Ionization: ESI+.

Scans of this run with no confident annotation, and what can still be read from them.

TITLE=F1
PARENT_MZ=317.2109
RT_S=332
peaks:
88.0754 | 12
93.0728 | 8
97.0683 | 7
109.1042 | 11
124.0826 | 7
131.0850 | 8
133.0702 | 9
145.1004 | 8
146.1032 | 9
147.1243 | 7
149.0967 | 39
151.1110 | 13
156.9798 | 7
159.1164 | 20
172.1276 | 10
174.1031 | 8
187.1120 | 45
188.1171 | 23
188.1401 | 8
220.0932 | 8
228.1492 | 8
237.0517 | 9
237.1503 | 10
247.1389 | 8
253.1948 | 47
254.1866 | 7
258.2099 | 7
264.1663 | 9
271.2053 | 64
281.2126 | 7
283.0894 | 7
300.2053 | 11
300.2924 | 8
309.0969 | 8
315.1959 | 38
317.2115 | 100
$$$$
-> C20H29O3+; most likely C20H28O3 as [M+H]+. No structure assigned. Estimated probability 0.77.
Fragment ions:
- 131.0850 = C10H11+
- 145.1004 = C11H13+
- 149.0967 = C10H13O+
- 151.1110 = C10H15O+
- 159.1164 = C12H15+
- 174.1031 = C12H14O+•
- 187.1120 = C13H15O+
- 253.1948 = C19H25+ (CH2O2 + H2O lost)
- 271.2053 = C19H27O+ (CH2O2 lost)
- 317.2115 = C20H29O3+ (precursor)
Possible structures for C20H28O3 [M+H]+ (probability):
- 4% C=C1CC23CC1CCC2C1(C)CCCCC2C(=O)OC(C21)C3O
- 3% Majusanic acid E, CC(CO)c1ccc2c(c1)CCC1C(C)(C(=O)O)CCCC21C
- 3% C=C1CC23CCC1CC2C1(C)CCCC2(C)C(=O)OC(C21)C3O
- 90% not listed

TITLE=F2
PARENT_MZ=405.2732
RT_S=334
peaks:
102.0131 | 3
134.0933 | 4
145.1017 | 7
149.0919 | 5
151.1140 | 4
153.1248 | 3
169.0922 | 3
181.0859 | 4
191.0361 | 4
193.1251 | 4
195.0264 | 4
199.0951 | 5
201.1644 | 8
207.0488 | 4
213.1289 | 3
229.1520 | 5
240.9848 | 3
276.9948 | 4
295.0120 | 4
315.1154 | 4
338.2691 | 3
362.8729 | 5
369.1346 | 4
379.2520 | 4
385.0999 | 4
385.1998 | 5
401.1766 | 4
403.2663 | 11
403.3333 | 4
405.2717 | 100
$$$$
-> Ion formula probably C21H38N2NaO4+. Another ion of the same compound would help confirm this.

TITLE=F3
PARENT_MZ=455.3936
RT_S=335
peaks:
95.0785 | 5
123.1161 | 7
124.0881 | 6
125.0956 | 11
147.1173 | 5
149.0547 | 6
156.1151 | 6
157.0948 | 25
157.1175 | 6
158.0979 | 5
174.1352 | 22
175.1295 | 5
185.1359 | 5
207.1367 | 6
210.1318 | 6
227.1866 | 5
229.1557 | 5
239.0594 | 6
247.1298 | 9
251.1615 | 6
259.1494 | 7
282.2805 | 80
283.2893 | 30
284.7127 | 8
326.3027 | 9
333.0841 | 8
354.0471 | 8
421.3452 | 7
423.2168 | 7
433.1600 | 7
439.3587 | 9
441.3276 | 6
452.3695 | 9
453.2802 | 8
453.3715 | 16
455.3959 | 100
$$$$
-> Small ions: 147.1173 C11H15+, 123.1161 C9H15+.

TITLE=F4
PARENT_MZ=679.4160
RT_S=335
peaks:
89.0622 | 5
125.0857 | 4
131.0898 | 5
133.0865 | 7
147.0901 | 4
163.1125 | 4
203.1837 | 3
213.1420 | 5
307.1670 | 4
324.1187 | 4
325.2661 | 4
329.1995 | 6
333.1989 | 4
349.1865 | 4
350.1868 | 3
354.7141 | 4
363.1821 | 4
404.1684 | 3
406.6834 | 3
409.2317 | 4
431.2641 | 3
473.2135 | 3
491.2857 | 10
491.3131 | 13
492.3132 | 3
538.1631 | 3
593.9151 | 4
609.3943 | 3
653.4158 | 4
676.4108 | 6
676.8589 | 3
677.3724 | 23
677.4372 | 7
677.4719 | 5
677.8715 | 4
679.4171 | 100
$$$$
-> Ion formula probably C39H60NaO8+. This scan alone may not settle the call.

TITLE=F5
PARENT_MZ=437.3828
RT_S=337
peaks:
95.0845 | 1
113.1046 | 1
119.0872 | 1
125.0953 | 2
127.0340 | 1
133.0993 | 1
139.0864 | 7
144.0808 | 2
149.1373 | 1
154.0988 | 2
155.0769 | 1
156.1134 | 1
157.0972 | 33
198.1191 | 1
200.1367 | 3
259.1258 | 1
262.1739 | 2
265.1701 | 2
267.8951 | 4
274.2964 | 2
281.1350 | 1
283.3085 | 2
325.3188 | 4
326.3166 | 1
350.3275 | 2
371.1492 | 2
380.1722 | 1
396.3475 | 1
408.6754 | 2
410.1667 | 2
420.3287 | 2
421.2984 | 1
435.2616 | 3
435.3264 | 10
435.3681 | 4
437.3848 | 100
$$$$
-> Small ions: 157.0972 C7H13N2O2+, 144.0808 C10H10N+, 139.0864 C7H11N2O+.

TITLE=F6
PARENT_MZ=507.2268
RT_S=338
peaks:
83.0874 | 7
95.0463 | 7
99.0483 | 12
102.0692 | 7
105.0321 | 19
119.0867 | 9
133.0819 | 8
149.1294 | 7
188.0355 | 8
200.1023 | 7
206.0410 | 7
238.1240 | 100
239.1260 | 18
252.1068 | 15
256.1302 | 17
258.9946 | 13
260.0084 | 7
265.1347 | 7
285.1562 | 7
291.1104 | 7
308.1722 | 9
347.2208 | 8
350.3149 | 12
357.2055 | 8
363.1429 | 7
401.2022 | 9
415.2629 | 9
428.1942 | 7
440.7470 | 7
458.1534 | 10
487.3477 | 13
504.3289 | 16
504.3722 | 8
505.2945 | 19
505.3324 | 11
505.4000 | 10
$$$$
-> Ion formula probably C32H31N2O4+.

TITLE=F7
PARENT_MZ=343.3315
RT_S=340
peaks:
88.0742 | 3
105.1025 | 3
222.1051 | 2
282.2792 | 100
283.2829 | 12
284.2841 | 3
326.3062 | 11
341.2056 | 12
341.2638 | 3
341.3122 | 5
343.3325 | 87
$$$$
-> Ion formula C20H43N2O2+; adduct and structure open. This scan alone may not settle the call. Estimated probability 0.93.
Fragment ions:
- 282.2792 = C18H36NO+ (C2H7NO lost)
- 326.3062 = C20H40NO2+ (NH3 lost)
- 343.3325 = C20H43N2O2+ (precursor)

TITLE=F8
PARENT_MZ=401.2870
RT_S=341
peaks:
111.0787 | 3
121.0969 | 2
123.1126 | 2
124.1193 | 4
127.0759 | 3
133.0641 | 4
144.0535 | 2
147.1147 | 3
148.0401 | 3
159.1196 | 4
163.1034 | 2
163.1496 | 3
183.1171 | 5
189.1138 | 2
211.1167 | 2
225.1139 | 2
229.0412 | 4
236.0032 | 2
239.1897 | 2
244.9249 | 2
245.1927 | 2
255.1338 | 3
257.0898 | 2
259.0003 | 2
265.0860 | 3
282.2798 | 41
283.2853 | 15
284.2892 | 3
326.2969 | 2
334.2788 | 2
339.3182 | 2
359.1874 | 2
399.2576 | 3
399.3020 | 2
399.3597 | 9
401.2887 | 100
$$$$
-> Ion formula C20H42NaO6+; adduct and structure open. Another ion of the same compound would help confirm this.
